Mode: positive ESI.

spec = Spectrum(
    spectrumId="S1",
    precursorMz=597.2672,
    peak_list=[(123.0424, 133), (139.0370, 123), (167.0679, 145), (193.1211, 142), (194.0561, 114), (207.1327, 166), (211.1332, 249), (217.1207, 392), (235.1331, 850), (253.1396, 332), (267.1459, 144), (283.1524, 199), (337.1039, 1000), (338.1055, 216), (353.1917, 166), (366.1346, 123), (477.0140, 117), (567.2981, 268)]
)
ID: Candidate ion formulas, none certain: C27H42N4O9P+, score 0.11. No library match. Elutes at 3.6 min.

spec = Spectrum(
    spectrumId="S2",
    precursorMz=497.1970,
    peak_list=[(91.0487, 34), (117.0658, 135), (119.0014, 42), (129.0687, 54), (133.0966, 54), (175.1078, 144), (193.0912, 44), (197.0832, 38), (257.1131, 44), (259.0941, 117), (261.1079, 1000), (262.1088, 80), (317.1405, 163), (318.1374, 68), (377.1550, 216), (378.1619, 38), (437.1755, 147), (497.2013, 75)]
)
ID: Mass differences fit C2H4O2 to 437.1755. Small ions: 133.0966 C5H13N2O2+, 129.0687 C10H9+, 117.0658 C4H9N2O2+. Formula: undetermined. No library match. Elutes at 5.0 min.

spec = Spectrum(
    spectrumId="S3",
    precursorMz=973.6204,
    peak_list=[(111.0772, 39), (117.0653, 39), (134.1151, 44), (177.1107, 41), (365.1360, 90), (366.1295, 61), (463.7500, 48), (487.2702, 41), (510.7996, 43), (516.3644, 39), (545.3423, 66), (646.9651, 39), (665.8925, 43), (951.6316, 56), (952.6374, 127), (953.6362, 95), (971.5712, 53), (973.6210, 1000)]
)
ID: Small ions: 117.0653 C4H9N2O2+. Formula: undetermined. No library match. Elutes at 8.2 min.

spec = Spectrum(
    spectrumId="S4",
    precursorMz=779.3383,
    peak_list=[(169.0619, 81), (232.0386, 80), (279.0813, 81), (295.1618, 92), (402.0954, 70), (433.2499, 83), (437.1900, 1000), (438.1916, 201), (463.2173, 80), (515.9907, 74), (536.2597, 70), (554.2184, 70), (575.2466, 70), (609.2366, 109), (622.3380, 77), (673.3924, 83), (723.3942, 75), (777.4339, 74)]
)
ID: Formula: undetermined. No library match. Elutes at 6.1 min.

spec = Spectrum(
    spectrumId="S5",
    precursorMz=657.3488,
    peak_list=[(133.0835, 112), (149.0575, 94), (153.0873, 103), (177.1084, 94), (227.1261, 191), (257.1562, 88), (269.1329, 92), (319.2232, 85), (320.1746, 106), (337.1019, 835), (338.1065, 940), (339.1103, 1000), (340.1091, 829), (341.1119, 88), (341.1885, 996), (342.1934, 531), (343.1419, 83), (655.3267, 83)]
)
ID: Formula: undetermined. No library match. Elutes at 6.3 min.

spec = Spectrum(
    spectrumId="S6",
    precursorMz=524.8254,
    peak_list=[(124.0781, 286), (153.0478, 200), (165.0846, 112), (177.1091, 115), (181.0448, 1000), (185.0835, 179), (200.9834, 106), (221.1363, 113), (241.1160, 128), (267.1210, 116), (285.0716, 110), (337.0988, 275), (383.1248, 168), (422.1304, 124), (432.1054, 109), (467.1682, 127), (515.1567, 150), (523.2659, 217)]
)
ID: Formula: undetermined. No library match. Elutes at 4.1 min.

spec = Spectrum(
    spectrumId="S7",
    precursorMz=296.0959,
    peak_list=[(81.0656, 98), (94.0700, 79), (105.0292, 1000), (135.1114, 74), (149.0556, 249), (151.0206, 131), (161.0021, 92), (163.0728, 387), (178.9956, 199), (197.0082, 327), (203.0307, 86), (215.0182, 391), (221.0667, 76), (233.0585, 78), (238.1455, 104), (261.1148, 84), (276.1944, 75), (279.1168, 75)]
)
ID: Formula: undetermined. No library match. Elutes at 4.8 min.

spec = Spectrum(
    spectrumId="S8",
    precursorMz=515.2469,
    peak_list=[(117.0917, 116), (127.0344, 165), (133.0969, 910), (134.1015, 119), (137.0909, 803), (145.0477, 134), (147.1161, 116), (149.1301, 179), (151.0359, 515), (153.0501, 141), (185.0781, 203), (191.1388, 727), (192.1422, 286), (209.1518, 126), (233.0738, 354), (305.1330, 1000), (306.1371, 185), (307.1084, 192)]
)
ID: Ion formula probably C25H39O11+. This spectrum alone may not be enough to confirm it. Some main peaks are unassigned, so the spectrum may be mixed. Elutes at 4.1 min.

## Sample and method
Source: Homo sapiens
Mass spectrometer: maXis
Study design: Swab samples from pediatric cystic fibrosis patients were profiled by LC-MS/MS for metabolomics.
Clinical group: pediatric cystic fibrosis
Method: maXis LC-MS/MS
Project: Pediatric CF samples
